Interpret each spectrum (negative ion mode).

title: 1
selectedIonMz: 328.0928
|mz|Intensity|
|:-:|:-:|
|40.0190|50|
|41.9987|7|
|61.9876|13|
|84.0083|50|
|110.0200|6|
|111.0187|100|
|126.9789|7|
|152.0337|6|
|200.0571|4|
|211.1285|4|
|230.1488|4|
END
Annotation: By mass alone: 84.0083 C3H2NO2-, 40.0190 C2H2N-. Retention 2.6 min.

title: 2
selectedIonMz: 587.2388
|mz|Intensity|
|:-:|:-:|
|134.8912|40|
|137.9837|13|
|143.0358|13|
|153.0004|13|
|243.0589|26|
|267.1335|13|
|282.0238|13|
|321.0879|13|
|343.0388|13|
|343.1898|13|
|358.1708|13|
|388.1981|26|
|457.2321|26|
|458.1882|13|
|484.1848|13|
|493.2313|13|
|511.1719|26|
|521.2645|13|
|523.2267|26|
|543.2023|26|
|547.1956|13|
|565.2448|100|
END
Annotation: Precursor loses CH2O2 + H2O to 523.2267. Retention 2.6 min.

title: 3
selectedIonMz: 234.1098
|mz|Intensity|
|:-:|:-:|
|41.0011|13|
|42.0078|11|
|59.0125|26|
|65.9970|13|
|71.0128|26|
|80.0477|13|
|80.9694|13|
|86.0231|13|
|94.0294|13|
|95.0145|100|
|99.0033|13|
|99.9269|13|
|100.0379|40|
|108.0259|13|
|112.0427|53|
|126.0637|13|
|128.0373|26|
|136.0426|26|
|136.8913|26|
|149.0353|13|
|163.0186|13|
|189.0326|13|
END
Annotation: By mass alone: 112.0427 C5H6NO2-, 71.0128 C3H3O2-. Retention 2.6 min.

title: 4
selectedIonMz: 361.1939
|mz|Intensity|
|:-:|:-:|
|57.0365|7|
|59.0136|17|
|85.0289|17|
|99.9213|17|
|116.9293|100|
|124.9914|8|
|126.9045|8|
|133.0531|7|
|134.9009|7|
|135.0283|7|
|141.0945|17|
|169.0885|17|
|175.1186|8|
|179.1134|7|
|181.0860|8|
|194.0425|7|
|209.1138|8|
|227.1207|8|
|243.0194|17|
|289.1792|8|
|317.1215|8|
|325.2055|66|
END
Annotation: By mass alone: 141.0945 C8H13O2-, 59.0136 C2H3O2-, 57.0365 C3H5O-. Retention 2.6 min.

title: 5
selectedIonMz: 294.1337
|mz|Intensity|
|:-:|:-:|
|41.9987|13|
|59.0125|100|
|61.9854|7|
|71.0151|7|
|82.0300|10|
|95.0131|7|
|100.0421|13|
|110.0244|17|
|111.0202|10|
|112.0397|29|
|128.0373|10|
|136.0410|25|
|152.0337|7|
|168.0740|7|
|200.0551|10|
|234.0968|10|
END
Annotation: Ion formula probably C15H20NO5-. Retention 2.6 min.

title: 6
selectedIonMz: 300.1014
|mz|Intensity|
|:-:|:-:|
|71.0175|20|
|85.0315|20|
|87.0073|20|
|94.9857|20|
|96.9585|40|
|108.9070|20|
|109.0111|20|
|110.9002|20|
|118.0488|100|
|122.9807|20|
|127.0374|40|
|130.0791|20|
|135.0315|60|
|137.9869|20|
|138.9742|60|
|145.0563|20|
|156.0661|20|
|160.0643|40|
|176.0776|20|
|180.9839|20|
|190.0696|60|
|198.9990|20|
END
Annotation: By mass alone: 85.0315 C4H5O2-. Retention 2.7 min.

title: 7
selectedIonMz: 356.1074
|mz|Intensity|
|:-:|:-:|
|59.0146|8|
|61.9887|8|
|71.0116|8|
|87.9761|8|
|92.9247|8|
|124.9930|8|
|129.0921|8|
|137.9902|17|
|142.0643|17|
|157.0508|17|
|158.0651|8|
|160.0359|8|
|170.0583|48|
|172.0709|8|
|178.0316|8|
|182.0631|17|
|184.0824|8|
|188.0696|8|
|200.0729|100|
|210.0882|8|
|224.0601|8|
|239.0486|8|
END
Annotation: By mass alone: 59.0146 C2H3O2-. Ranked ion formulas (unconfirmed): C18H18N3O3S- (score 0.36, explains 88%). Retention 2.7 min.

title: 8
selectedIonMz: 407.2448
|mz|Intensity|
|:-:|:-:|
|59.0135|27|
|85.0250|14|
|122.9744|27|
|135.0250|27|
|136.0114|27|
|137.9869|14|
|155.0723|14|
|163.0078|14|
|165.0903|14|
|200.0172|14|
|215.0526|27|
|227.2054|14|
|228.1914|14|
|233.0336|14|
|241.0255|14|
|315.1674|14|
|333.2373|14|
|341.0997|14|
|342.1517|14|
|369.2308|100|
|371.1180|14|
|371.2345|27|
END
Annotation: By mass alone: 59.0135 C2H3O2-. Retention 2.7 min.

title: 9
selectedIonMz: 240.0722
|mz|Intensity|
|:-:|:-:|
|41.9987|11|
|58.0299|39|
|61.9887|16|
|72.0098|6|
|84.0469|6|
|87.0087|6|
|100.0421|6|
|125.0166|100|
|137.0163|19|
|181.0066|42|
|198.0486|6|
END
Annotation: By mass alone: 100.0421 C4H6NO2-, 87.0087 C3H3O3-, 84.0469 C4H6NO-, 72.0098 C2H2NO2-, 58.0299 C2H4NO-. Retention 2.7 min.

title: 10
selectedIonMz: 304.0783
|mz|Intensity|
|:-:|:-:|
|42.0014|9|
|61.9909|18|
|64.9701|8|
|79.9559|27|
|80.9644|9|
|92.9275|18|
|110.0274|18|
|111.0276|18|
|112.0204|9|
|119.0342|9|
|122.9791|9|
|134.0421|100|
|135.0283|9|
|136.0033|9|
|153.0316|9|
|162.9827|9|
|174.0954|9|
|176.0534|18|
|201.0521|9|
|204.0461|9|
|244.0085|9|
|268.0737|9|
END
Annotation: Ranked ion formulas (unconfirmed): C11H18N3O3S2- (score 0.18, explains 66%). Retention 2.7 min.

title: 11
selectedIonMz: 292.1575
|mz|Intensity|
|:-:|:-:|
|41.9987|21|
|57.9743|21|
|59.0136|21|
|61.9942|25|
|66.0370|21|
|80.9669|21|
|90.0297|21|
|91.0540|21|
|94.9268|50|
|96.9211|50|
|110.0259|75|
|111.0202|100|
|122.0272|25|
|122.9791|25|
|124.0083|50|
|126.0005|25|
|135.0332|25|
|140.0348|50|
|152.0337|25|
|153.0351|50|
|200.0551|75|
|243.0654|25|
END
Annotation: By mass alone: 110.0259 C5H4NO2-, 66.0370 C4H4N-, 59.0136 C2H3O2-. Retention 2.7 min.

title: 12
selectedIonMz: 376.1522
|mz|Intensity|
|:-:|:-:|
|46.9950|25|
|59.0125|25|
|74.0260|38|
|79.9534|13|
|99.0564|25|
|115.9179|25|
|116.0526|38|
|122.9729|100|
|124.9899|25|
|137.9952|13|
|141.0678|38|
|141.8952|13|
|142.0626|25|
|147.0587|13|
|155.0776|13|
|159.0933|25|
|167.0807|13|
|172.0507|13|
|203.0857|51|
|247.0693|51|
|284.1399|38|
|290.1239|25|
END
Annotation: By mass alone: 74.0260 C2H4NO2-. Often a marker: 74.0260 (glycinate); isomers are possible. Retention 2.7 min.

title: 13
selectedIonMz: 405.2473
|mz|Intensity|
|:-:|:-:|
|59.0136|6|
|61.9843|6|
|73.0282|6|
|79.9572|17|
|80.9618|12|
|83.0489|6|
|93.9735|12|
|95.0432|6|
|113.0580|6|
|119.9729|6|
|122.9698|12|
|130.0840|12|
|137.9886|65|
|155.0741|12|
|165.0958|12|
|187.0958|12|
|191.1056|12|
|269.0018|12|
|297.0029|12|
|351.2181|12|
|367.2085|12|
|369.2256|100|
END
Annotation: Precursor loses 3 H2O to 351.2181. By mass alone: 59.0136 C2H3O2-. Retention 2.7 min.

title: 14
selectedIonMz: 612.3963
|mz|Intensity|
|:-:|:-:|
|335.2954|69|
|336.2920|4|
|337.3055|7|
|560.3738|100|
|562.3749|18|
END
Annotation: Ranked ion formulas (unconfirmed): C33H59NO7P- (score 0.34, explains 97%). Retention 2.7 min.

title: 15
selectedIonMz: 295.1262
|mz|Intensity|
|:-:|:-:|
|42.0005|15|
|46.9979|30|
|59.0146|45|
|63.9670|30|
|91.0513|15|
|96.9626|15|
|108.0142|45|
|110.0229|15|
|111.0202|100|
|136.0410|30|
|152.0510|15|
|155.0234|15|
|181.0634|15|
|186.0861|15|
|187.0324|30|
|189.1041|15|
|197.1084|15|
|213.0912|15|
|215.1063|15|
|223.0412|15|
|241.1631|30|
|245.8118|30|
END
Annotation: By mass alone: 59.0146 C2H3O2-. Retention 2.7 min.

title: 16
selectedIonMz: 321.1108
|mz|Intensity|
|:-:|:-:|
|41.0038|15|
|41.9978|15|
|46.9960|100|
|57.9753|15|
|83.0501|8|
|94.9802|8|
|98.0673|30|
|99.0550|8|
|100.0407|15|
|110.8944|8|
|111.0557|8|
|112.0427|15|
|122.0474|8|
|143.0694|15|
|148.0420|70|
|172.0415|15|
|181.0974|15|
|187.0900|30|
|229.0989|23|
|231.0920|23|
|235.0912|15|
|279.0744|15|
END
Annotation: By mass alone: 112.0427 C5H6NO2-, 41.0038 C2HO-. Ranked ion formulas (unconfirmed): C12H21N2O6S- (score 0.09, explains 73%). Retention 2.7 min.

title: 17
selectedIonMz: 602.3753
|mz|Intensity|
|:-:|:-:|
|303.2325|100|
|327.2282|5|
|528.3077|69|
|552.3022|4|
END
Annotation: Not annotated. Retention 2.8 min.

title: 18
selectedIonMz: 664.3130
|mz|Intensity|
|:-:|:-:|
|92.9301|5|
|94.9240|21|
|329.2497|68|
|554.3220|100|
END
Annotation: Ranked ion formulas (unconfirmed): C37H46NO10- (score 0.42, explains 73%); C34H50NO10S- (score 0.12, explains 76%). Retention 2.8 min.

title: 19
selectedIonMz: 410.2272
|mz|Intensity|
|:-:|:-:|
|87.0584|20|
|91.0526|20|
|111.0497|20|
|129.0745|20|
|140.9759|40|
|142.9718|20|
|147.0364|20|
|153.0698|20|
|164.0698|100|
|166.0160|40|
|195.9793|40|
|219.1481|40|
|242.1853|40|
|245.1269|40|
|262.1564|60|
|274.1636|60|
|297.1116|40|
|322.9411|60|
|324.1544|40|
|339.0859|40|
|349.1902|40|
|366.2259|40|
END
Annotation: By mass alone: 87.0584 C3H7N2O-. Retention 2.8 min.

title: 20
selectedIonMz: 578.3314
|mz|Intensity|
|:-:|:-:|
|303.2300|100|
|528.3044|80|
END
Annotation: Ranked ion formulas (unconfirmed): C24H53NO12P- (score 0.11, explains 100%). Retention 2.8 min.

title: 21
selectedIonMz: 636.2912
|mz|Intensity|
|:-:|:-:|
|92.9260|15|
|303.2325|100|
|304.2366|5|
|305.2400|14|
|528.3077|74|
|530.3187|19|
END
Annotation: Ion formula probably C38H42N3O4S-. Retention 2.8 min.

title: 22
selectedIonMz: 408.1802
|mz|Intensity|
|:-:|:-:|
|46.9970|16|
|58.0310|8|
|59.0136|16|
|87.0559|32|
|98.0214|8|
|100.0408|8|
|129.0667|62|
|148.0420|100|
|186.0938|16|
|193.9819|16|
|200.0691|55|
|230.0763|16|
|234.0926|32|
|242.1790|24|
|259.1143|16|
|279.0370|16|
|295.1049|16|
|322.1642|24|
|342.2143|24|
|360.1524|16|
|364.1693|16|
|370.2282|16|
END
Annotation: By mass alone: 87.0559 C3H7N2O-, 59.0136 C2H3O2-, 58.0310 C2H4NO-. Retention 2.8 min.

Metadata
Organism or sample type: Haliotis discus hannai
Instrument: ABI Sciex 5600 TripleTOF
This injection: material: hepatopancreas; treatment: 31 °C acute heat for 3 hours; acclimation: 30 °C for 62 days; method: negative ion mode, HILIC; heat exposure: group H exposure to 31°C for 3hours; chromatography: HILIC; Acquity UPLC BEH Amide (100 x 2.1mm, 1.7µm)
Study: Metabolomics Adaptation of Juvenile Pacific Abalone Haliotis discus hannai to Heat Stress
